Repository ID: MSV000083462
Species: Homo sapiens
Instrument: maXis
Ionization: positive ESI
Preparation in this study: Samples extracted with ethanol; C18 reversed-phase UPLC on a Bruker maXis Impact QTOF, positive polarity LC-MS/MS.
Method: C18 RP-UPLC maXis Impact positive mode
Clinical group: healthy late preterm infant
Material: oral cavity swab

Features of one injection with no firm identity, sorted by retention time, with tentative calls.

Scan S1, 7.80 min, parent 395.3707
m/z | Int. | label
81.072 | 223 | C6H9+
95.087 | 331 | C7H11+
105.071 | 304 | C8H9+
107.087 | 270 | C8H11+
109.102 | 189 | C8H13+
119.086 | 217 | C9H11+
131.086 | 326 | C10H11+
133.102 | 500 | C10H13+
145.103 | 967 | C11H13+
147.118 | 530 | C11H15+
157.103 | 237 | C12H13+
159.118 | 999 | C12H15+
161.134 | 183 | C12H17+
173.133 | 272 | C13H17+
199.149 | 189 | C15H19+
213.166 | 151 | C16H21+
241.197 | 158 | C18H25+
395.372 | 852 | precursor
Identity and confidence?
C29H47+; most likely C29H50O2 as [M+H-2H2O]+. No structure assigned.

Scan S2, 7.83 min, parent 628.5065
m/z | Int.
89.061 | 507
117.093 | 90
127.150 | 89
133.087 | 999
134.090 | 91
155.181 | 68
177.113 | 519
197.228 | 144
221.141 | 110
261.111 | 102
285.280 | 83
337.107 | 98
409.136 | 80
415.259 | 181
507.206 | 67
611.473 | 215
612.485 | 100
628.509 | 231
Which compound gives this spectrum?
Low-mass fragments fit 155.181 C11H23+, 127.150 C9H19+, 89.061 C4H9O2+. Often a marker: 89.061 (polyethylene glycol unit); isomers are possible. No formula scored well. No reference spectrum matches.

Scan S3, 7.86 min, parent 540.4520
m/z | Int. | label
71.089 | 99 | 
85.103 | 159 | C6H13+
89.061 | 636 | 
113.134 | 64 | C8H17+
117.091 | 101 | C6H13O2+
127.149 | 81 | C9H19+
133.086 | 999 | 
155.182 | 79 | 
177.113 | 490 | 
197.228 | 184 | C14H29+
283.179 | 106 | 
285.286 | 87 | 
327.206 | 284 | C14H31O8+
340.323 | 86 | 
497.372 | 65 | 
523.428 | 241 | 
524.425 | 78 | 
537.386 | 88 | 
What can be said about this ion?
[M+NH4]+ of C28H58O8; a weak lead is CCCCCCCCCCCCCCOCCOCCOCCOCCOCCOCCOCCO or something close to it. This scan alone may not settle the call.
Chance of each structure for C28H58O8 [M+NH4]+: 0.51 CCCCCCCCCCCCCCOCCOCCOCCOCCOCCOCCOCCO; 0.49 something else

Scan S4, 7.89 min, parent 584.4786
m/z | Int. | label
85.103 | 98 | C6H13+
89.061 | 640 | C4H9O2+
113.132 | 84 | C8H17+
127.150 | 72 | C9H19+
133.087 | 999 | C6H13O3+
134.090 | 127 | 
177.113 | 418 | C8H17O4+
197.229 | 146 | C14H29+
227.130 | 70 | 
267.159 | 86 | C15H23O4+
270.317 | 230 | C18H40N+
285.279 | 87 | C18H37O2+
371.227 | 201 | C16H35O9+
483.369 | 89 | 
567.453 | 251 | C30H63O9+
568.463 | 161 | 
582.377 | 82 | 
584.480 | 98 | precursor
Annotation?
Best ion formula, uncertain: C30H66NO9+. This scan alone may not settle the call.

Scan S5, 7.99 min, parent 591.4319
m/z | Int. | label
411.366 | 999 | C29H47O+
412.369 | 286 | 
413.373 | 43 | 
429.377 | 42 | C29H49O2+
589.434 | 395 | 
Annotation?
Best ion formula, uncertain: C35H59O7+. This scan alone may not settle the call.
Chance of each structure for C35H58O7 [M+H]+: 0.18 CCC(CCC(C)C1CCC2C3C(=O)C=C4CC(OC5OC(CO)C(O)C(O)C5O)CCC4(C)C3CCC12C)C(C)C; 0.82 something else

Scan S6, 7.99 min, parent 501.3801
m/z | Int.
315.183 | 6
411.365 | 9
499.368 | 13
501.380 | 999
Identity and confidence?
Best ion formula, uncertain: C26H54NaO7+. Another ion of the same compound would help confirm this.

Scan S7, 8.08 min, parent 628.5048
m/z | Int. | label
85.101 | 105 | C6H13+
89.061 | 619 | C4H9O2+
113.132 | 67 | C8H17+
117.093 | 91 | 
133.087 | 999 | C6H13O3+
134.090 | 78 | 
177.113 | 279 | C8H17O4+
178.118 | 91 | 
197.226 | 89 | C14H29+
221.136 | 92 | 
285.280 | 103 | C18H37O2+
325.206 | 76 | 
415.261 | 112 | 
611.475 | 177 | C32H67O10+
625.043 | 70 | 
625.429 | 107 | 
626.405 | 77 | 
628.509 | 130 | 
Best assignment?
Best ion formula, uncertain: C32H70NO10+. This scan alone may not settle the call.
Chance of each structure for C32H66O10 [M+NH4]+: 0.30 CCCCCCCCCCCCCCOCCOCCOCCOCCOCCOCCOCCOCCOCCO; 0.04 CCCCCCCCOCCOCCOCCOCCOCCOCCOCCOCCOCCOCCCCCC; 0.03 CCCCCCCOCCOCCOCCOCCOCCOCCOCCOCCOCCOCCCCCCC; 0.63 something else

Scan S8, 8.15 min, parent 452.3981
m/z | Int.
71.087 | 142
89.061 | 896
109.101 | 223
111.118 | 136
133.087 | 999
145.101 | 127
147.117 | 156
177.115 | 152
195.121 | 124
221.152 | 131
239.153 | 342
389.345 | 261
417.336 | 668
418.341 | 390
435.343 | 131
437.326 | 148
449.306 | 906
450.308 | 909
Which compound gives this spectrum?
Best ion formula, uncertain: C24H54NO6+. This scan alone may not settle the call. Some main peaks are unassigned, so the spectrum may be mixed.

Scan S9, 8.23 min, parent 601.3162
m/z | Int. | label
177.029 | 31 | C4H11NaO4P+
179.069 | 134 | 
259.035 | 165 | 
315.099 | 413 | 
316.102 | 56 | 
427.188 | 18 | C19H33NaO7P+
443.183 | 41 | C19H33NaO8P+
445.200 | 21 | 
471.179 | 101 | C20H33NaO9P+
472.183 | 19 | 
499.247 | 125 | 
500.250 | 32 | 
501.262 | 42 | 
527.242 | 168 | C24H41NaO9P+
528.245 | 43 | 
545.252 | 164 | C24H43NaO10P+
546.255 | 41 | 
601.316 | 999 | precursor
Best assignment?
C28H51NaO10P+; most likely C28H51O10P as [M+Na]+. No structure assigned. This scan alone may not settle the call.

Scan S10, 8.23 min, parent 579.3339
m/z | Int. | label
152.996 | 66 | C3H6O5P+
162.980 | 77 | C4H4O5P+
180.990 | 464 | C4H6O6P+
199.001 | 88 | 
216.990 | 76 | C7H6O6P+
219.006 | 83 | 
235.001 | 346 | 
237.054 | 87 | 
244.986 | 192 | C8H6O7P+
262.996 | 999 | 
264.000 | 93 | 
281.008 | 38 | 
291.064 | 33 | 
293.117 | 34 | 
319.060 | 137 | 
375.122 | 48 | 
393.133 | 53 | C16H26O9P+
449.195 | 70 | C20H34O9P+
Annotation?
C28H52O10P+; most likely C28H51O10P as [M+H]+. No structure assigned. This scan alone may not settle the call.
Chance of each structure for C28H51O10P [M+H]+: 0.13 CCCCOC(=O)CC(C(=O)OCCCC)P(=O)(OCCCC)C(CC(=O)OCCCC)C(=O)OCCCC (in silico); 0.87 something else

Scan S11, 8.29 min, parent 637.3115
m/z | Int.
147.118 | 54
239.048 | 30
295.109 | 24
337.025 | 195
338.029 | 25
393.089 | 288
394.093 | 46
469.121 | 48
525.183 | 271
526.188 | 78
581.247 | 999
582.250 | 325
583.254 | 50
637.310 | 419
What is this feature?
Mass differences fit C4H8 to 581.247. Formula candidates: C29H49O15+ (98% of fragment height). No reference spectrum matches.

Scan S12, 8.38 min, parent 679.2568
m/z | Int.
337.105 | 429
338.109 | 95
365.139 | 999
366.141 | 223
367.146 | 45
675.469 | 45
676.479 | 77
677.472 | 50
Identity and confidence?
Formula candidates: C40H39O10+ (75% of fragment height). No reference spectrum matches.

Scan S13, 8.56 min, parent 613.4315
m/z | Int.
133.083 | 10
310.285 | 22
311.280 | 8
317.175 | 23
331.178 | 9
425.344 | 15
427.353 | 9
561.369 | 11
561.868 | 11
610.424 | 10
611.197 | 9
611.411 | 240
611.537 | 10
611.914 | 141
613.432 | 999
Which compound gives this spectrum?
Ion formula C32H62NaO9+; adduct and structure open. Another ion of the same compound would help confirm this.

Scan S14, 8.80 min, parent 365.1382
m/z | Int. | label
81.072 | 37 | C6H9+
95.083 | 41 | 
105.069 | 59 | C8H9+
109.103 | 35 | C8H13+
131.086 | 37 | C10H11+
133.101 | 35 | C10H13+
143.084 | 43 | 
145.099 | 68 | 
147.116 | 62 | C11H15+
149.026 | 39 | 
157.100 | 32 | C12H13+
159.118 | 150 | C12H15+
161.132 | 37 | 
243.100 | 54 | C15H15O3+
365.137 | 999 | precursor
Identity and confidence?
Best ion formula, uncertain: C22H21O5+.

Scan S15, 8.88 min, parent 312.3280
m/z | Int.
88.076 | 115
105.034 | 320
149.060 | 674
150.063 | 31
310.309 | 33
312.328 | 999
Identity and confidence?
Ion formula C20H42NO+; adduct and structure open. This scan alone may not settle the call.
